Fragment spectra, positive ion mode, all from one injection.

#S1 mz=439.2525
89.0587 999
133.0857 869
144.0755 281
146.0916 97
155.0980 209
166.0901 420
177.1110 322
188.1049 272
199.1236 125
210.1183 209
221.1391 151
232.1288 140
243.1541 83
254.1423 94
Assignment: Tentative composition C20H39O10+. This scan alone may not settle the call. Confidence 0.70. RT = 201 s.
Fragment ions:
  221.1391: C10H21O5+
  133.0857: C6H13O3+
  89.0587: C4H9O2+

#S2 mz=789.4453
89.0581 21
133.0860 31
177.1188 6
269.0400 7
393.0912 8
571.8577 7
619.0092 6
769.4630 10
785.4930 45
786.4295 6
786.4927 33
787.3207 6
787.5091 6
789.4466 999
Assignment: Tentative composition C34H70NaO18+. This ion alone may not settle the call. RT = 195 s

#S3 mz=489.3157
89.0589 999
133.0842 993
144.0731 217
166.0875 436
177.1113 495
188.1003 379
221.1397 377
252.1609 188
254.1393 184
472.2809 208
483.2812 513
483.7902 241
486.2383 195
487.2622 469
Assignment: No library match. No formula scored well. Fragments with one fitting formula: 89.0589 C4H9O2+. RT = 206 s

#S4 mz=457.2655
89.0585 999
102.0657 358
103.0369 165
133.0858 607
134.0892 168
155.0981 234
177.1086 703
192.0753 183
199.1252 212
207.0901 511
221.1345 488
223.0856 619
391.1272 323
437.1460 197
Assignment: Tentative composition C20H41O11+. This scan alone may not settle the call. Much of the strong signal is not assigned to this ion. RT = 205 s

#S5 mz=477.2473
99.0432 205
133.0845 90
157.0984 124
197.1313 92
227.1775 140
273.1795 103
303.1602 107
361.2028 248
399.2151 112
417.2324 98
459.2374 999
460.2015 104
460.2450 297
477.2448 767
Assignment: C26H37O8+; most likely C26H36O8 as [M+H]+. No structure assigned. Confidence 0.86. RT = 203 s.
Fragment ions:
  477.2448: C26H37O8+ precursor
  460.2450: C26H36O7+•
  459.2374: C26H35O7+
  399.2151: C24H31O5+
  303.1602: C18H23O4+
  227.1775: C17H23+
  197.1313: C15H17+
  99.0432: C5H7O2+

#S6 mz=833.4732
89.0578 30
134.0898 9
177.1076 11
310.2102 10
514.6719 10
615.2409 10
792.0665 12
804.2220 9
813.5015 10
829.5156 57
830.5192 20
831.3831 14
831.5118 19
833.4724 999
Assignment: Tentative composition C36H74NaO19+. This ion alone may not settle the call. RT = 198 s

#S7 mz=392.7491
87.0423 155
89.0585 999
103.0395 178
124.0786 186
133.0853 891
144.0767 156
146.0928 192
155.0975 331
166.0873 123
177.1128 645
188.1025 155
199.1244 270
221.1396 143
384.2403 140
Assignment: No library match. No formula scored well. Fragments with one fitting formula: 103.0395 C4H7O3+, 89.0585 C4H9O2+. RT = 195 s

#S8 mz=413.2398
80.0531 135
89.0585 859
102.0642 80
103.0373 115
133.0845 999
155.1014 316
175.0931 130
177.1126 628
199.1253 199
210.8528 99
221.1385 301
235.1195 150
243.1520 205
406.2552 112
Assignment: Likely magnesium adduct ion: MgC15H39N3O6S+. Confidence 0.61. RT = 199 s

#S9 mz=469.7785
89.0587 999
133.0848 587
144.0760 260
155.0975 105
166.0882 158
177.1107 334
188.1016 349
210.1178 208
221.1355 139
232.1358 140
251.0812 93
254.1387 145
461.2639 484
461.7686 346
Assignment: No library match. No formula scored well. Fragments with one fitting formula: 144.0760 C5H10N3O2+, 89.0587 C4H9O2+. RT = 202 s

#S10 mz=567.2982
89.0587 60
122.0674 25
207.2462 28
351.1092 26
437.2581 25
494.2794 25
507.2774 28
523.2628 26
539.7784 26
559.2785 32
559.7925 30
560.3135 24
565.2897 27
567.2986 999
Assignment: Tentative composition C24H48NaO13+. This ion alone may not settle the call. RT = 193 s

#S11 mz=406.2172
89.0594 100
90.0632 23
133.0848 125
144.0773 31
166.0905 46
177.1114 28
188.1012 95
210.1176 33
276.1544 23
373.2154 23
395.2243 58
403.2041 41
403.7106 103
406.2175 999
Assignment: Likely magnesium adduct ion: MgC16H35N4O4Cl+. Confidence 0.51. RT = 195 s

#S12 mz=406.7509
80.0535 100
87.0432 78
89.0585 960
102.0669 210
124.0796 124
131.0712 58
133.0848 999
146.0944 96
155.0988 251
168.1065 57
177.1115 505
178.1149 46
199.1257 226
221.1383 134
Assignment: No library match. No formula scored well. Fragments with one fitting formula: 89.0585 C4H9O2+, 87.0432 C4H7O2+. RT = 197 s

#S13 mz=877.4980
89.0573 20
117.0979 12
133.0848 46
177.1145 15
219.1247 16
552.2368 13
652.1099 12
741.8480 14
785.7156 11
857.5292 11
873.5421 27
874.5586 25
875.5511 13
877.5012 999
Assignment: Tentative composition C38H78NaO20+. This ion alone may not settle the call. RT = 201 s

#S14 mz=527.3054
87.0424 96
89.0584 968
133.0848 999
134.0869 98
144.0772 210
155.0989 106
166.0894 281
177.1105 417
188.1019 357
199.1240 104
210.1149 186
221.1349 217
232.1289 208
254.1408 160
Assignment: Tentative composition C24H47O12+. This scan alone may not settle the call. RT = 209 s

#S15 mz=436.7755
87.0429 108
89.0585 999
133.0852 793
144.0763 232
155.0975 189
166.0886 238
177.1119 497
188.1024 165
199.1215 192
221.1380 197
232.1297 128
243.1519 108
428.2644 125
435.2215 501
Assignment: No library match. No formula scored well. Fragments with one fitting formula: 89.0585 C4H9O2+, 87.0429 C4H7O2+. RT = 199 s

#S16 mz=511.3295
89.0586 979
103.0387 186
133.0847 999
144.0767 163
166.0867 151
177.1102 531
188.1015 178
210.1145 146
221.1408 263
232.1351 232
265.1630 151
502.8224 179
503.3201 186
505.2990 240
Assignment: Tentative composition C28H47O8+. This scan alone may not settle the call. RT = 208 s

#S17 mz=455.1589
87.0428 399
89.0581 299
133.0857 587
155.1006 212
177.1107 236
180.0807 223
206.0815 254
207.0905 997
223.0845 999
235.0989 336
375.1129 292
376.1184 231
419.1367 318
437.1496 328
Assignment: C22H24ClN6O3+; most likely C22H23ClN6O3 as [M+H]+. No structure assigned. This scan alone may not settle the call. Confidence 0.75. RT = 204 s.
Fragment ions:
  437.1496: C22H22ClN6O2+
  419.1367: C22H20ClN6O+
  223.0845: C8H16ClN2O3+
  207.0905: C14H11N2+
  206.0815: C11H12NO3+
  180.0807: C13H10N+

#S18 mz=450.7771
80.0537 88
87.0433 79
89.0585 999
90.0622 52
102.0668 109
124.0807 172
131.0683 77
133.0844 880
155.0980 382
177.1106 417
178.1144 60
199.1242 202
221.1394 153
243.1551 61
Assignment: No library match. No formula scored well. Fragments with one fitting formula: 89.0585 C4H9O2+, 87.0433 C4H7O2+. RT = 203 s

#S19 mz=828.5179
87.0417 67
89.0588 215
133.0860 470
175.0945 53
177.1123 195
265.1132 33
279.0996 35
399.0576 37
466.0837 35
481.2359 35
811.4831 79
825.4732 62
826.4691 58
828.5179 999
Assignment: [M+NH4]+ of C36H74O19, probably OCCOCCOCCOCCOCCOCCOCCOCCOCCOCCOCCOCCOCCOCCOCCOCCOCCOCCO. Class: Organooxygen compounds. Confidence 0.71. RT = 198 s.
Candidates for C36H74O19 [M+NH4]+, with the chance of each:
  OCCOCCOCCOCCOCCOCCOCCOCCOCCOCCOCCOCCOCCOCCOCCOCCOCCOCCO 71%
  not listed 29%
Fragment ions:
  828.5179: C36H78NO19+ precursor
  811.4831: C36H75O19+
  279.0996: C18H15O3+
  133.0860: C6H13O3+ (*CCOCCOCCO)
  89.0588: C4H9O2+ (*CCOCCO)

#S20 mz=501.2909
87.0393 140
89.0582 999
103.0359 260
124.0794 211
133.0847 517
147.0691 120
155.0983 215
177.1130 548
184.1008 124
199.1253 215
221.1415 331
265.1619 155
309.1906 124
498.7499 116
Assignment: Tentative composition C22H45O12+. This scan alone may not settle the call. RT = 209 s

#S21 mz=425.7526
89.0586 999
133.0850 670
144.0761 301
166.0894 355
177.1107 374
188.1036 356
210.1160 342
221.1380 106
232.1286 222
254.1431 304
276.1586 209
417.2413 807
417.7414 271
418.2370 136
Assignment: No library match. No formula scored well. Fragments with one fitting formula: 144.0761 C5H10N3O2+, 89.0586 C4H9O2+. RT = 198 s

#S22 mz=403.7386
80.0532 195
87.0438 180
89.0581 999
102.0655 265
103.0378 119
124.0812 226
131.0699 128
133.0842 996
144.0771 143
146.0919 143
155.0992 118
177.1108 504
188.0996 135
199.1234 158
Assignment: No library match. No formula scored well. Fragments with one fitting formula: 103.0378 C4H7O3+, 102.0655 C3H8N3O+, 87.0438 C4H7O2+. RT = 196 s

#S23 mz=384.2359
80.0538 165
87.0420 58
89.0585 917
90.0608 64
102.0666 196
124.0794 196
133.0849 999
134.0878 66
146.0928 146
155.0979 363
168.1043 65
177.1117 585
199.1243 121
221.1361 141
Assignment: Tentative composition C20H34NO6+. This scan alone may not settle the call. Confidence 0.84. RT = 194 s.
Fragment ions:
  133.0849: C6H13O3+
  89.0585: C4H9O2+

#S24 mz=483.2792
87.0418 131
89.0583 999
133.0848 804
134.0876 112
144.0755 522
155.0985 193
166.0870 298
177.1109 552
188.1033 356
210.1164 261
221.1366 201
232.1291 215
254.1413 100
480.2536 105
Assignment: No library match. No formula scored well. Fragments with one fitting formula: 166.0870 C9H12NO2+, 144.0755 C5H10N3O2+. RT = 204 s

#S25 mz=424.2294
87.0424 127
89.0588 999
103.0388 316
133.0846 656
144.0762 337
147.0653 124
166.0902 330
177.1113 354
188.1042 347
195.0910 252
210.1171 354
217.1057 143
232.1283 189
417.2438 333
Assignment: Likely magnesium adduct ion: MgC16H37N4O5Cl+. Confidence 0.66. RT = 198 s

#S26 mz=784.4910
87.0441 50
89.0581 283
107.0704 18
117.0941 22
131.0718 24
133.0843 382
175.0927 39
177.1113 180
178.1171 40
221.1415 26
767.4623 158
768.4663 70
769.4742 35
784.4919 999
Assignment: Tentative composition C34H74NO18+. This scan alone may not settle the call. RT = 194 s

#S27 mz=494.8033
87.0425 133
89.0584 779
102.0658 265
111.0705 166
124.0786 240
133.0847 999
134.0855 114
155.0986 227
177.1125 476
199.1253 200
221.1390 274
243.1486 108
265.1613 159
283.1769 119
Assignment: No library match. No formula scored well. RT = 209 s

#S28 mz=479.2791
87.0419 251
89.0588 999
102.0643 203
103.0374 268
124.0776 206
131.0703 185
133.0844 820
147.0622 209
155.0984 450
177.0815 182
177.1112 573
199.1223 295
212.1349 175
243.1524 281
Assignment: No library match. No formula scored well. Fragments with one fitting formula: 131.0703 C6H11O3+, 89.0588 C4H9O2+. RT = 207 s

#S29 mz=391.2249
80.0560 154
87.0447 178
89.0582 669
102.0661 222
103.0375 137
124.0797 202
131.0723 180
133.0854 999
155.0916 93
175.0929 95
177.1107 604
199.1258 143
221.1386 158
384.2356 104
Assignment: Likely magnesium adduct ion: MgC14H36N2O7Na+. Confidence 0.58. RT = 196 s

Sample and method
Sample origin: Homo sapiens
Acquired on: maXis
Study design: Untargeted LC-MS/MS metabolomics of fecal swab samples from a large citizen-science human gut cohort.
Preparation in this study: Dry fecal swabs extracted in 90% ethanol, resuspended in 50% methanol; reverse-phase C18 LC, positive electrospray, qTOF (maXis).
Clinical group: unhealthy (not otherwise specified)
Extract: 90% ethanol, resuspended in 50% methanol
Material: feces
Data set: AmericanGut3K dataset
